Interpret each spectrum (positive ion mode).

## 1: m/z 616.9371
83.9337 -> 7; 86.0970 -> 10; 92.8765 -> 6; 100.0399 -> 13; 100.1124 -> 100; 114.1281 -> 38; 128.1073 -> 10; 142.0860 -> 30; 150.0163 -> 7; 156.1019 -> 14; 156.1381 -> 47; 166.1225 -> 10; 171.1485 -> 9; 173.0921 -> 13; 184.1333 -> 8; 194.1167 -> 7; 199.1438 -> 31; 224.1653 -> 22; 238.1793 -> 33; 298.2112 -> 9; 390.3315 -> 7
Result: By mass alone: 173.0921 C7H13N2O3+, 156.1019 C8H14NO2+, 128.1073 C7H14NO+, 114.1281 C7H16N+, 100.1124 C6H14N+, 100.0399 C4H6NO2+, 86.0970 C5H12N+. RT 456 s.

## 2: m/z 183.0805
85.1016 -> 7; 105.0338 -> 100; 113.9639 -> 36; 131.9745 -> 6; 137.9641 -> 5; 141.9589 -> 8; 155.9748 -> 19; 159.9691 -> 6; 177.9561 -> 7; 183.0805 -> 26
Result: By mass alone: 85.1016 C6H13+. RT 457 s.

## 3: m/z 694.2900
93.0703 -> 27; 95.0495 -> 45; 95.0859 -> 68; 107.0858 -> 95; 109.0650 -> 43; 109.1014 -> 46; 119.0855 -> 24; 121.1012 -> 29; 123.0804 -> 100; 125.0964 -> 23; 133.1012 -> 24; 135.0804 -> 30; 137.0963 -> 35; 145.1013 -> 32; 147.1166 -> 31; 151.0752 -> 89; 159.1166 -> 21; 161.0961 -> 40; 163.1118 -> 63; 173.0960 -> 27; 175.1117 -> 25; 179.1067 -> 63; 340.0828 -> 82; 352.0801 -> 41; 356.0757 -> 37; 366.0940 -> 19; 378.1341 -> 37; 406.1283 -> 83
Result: By mass alone: 163.1118 C11H15O+, 159.1166 C12H15+, 147.1166 C11H15+, 145.1013 C11H13+, 137.0963 C9H13O+, 135.0804 C9H11O+, 133.1012 C10H13+, 125.0964 C8H13O+, 121.1012 C9H13+, 119.0855 C9H11+, 109.1014 C8H13+, 109.0650 C7H9O+, 107.0858 C8H11+, 95.0859 C7H11+, 95.0495 C6H7O+, 93.0703 C7H9+. RT 458 s.

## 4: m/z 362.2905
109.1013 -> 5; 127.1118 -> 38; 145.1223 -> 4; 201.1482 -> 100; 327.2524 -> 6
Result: By mass alone: 127.1118 C8H15O+, 109.1013 C8H13+. RT 462 s.

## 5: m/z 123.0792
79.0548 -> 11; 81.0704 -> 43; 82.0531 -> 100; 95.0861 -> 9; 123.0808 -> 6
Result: By mass alone: 95.0861 C7H11+, 81.0704 C6H9+, 79.0548 C6H7+. RT 464 s.

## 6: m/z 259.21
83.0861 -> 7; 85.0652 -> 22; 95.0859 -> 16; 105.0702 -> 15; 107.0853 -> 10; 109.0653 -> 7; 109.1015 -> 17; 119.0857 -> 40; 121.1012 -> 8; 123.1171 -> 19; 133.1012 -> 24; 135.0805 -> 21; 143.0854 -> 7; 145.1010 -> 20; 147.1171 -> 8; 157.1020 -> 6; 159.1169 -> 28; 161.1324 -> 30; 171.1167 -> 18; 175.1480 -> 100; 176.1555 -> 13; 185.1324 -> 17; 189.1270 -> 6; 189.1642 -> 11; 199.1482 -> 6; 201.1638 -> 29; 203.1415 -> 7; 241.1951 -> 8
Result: By mass alone: 85.0652 C5H9O+, 83.0861 C6H11+. RT 467 s.

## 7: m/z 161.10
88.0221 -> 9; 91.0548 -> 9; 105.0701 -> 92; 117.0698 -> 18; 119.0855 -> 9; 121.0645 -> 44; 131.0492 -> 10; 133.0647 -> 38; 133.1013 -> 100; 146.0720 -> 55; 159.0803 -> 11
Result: Unassigned. RT 467 s.

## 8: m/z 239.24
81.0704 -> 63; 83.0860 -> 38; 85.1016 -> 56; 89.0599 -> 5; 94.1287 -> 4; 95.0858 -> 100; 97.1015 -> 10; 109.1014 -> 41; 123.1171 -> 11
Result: No confident match or formula. RT 475 s.

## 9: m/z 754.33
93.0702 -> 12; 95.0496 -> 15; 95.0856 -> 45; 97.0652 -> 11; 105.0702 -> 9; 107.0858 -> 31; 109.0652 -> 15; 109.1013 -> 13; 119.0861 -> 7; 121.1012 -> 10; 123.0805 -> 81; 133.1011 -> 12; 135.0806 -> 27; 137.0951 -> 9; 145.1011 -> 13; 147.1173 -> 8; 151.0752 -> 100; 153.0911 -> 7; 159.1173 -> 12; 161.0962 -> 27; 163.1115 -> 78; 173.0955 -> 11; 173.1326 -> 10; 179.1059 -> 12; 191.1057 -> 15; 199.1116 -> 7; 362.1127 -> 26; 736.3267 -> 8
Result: By mass alone: 173.1326 C13H17+, 159.1173 C12H15+, 147.1173 C11H15+, 145.1011 C11H13+, 135.0806 C9H11O+, 133.1011 C10H13+, 123.0805 C8H11O+, 121.1012 C9H13+, 119.0861 C9H11+, 109.1013 C8H13+, 109.0652 C7H9O+, 107.0858 C8H11+, 105.0702 C8H9+, 97.0652 C6H9O+, 95.0856 C7H11+, 95.0496 C6H7O+, 93.0702 C7H9+. RT 478 s.

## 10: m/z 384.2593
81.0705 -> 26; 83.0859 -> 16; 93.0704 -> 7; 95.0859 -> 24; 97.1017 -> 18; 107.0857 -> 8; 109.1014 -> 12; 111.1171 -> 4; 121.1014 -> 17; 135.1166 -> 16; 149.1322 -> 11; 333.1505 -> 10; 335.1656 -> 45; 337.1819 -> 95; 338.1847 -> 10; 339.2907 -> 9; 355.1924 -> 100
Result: By mass alone: 149.1322 C11H17+, 135.1166 C10H15+, 121.1014 C9H13+, 109.1014 C8H13+, 107.0857 C8H11+, 97.1017 C7H13+, 95.0859 C7H11+, 93.0704 C7H9+, 83.0859 C6H11+, 81.0705 C6H9+. RT 482 s.

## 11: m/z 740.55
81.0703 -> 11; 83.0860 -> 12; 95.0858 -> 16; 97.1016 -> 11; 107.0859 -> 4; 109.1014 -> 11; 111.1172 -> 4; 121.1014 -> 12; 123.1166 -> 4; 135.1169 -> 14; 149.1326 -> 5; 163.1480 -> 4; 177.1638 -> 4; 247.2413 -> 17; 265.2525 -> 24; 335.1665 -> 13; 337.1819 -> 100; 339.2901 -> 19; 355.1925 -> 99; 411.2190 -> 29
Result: By mass alone: 149.1326 C11H17+, 135.1169 C10H15+, 121.1014 C9H13+, 109.1014 C8H13+, 97.1016 C7H13+, 95.0858 C7H11+, 83.0860 C6H11+, 81.0703 C6H9+. RT 484 s.

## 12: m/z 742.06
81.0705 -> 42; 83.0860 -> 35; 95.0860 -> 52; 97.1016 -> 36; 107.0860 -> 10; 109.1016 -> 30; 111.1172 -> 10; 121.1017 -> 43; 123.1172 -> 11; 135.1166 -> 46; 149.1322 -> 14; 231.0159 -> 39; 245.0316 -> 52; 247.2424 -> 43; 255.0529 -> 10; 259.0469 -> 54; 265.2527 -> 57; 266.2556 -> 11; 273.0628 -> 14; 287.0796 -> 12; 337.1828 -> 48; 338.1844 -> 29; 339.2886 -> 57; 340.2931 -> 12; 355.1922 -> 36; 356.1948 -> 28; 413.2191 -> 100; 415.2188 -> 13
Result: By mass alone: 149.1322 C11H17+, 135.1166 C10H15+, 123.1172 C9H15+, 121.1017 C9H13+, 111.1172 C8H15+, 109.1016 C8H13+, 107.0860 C8H11+, 97.1016 C7H13+, 95.0860 C7H11+, 83.0860 C6H11+, 81.0705 C6H9+. RT 484 s.

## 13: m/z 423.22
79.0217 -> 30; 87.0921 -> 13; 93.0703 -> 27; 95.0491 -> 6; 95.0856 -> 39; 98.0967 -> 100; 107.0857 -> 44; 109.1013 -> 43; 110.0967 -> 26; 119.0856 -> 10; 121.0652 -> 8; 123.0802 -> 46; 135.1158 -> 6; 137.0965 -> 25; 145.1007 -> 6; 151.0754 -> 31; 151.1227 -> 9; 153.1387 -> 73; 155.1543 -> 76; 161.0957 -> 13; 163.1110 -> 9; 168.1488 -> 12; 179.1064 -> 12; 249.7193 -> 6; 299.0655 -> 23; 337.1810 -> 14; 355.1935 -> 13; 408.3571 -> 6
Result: By mass alone: 168.1488 C9H18N3+, 155.1543 C9H19N2+, 153.1387 C9H17N2+, 151.1227 C9H15N2+, 145.1007 C11H13+, 137.0965 C9H13O+, 121.0652 C8H9O+, 119.0856 C9H11+, 110.0967 C7H12N+, 109.1013 C8H13+, 107.0857 C8H11+, 98.0967 C6H12N+, 95.0856 C7H11+, 93.0703 C7H9+, 87.0921 C4H11N2+. RT 485 s.

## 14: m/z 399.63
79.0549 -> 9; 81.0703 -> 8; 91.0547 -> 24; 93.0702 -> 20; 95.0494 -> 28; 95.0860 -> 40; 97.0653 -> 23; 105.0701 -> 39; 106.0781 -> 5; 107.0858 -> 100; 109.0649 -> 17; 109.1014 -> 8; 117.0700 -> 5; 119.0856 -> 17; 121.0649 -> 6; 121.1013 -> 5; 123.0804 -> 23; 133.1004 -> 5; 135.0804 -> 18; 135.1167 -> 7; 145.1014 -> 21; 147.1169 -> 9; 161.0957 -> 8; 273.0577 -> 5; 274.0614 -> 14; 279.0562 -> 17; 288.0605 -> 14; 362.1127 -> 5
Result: By mass alone: 147.1169 C11H15+, 145.1014 C11H13+, 135.1167 C10H15+, 135.0804 C9H11O+, 123.0804 C8H11O+, 121.1013 C9H13+, 121.0649 C8H9O+, 119.0856 C9H11+, 109.1014 C8H13+, 109.0649 C7H9O+, 107.0858 C8H11+, 105.0701 C8H9+, 97.0653 C6H9O+, 95.0860 C7H11+, 95.0494 C6H7O+, 93.0702 C7H9+, 91.0547 C7H7+, 81.0703 C6H9+, 79.0549 C6H7+. Commonly read as 91.0547 (benzyl or tropylium), though other structures fit. RT 485 s.

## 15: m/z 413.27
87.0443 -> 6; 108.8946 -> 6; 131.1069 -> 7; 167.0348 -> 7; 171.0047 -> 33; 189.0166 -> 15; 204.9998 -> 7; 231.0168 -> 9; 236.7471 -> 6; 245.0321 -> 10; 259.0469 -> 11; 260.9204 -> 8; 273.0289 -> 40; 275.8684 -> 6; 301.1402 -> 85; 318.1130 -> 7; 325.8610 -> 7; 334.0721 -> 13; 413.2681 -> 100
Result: By mass alone: 131.1069 C7H15O2+, 87.0443 C4H7O2+. RT 486 s.

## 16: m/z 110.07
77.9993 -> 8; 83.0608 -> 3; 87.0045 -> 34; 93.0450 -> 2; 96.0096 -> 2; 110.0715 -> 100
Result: By mass alone: 93.0450 C5H5N2+, 83.0608 C4H7N2+. RT 491 s.

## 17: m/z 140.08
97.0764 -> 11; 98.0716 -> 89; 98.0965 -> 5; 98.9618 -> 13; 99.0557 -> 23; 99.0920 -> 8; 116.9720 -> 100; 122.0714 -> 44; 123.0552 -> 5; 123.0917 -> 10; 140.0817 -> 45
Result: No confident match or formula. RT 494 s.

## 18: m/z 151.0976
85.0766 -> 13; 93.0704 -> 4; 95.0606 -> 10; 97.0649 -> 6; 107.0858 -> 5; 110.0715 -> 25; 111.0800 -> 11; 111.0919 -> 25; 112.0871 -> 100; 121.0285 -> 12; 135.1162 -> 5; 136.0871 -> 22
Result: By mass alone: 107.0858 C8H11+, 97.0649 C6H9O+, 95.0606 C5H7N2+, 85.0766 C4H9N2+. RT 498 s.

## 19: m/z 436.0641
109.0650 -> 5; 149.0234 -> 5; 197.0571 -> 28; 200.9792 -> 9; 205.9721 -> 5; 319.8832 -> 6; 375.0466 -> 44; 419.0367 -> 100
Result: No confident match or formula. RT 501 s.

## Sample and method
Acquired on: Q Exactive
Preparation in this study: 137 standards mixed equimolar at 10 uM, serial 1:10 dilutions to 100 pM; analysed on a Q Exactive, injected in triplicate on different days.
Study design: A mixture of 137 standard compounds at equimolar concentration was serially diluted tenfold from 10 uM to 100 pM to build a calibration curve. Each dilution series was injected three times on different days under identical conditions.
Run details: material: mixture of 137 standard compounds; dose: 10 uM; run type: standard; method: Q Exactive
Study: 137 Standarts QE No Background
Accession: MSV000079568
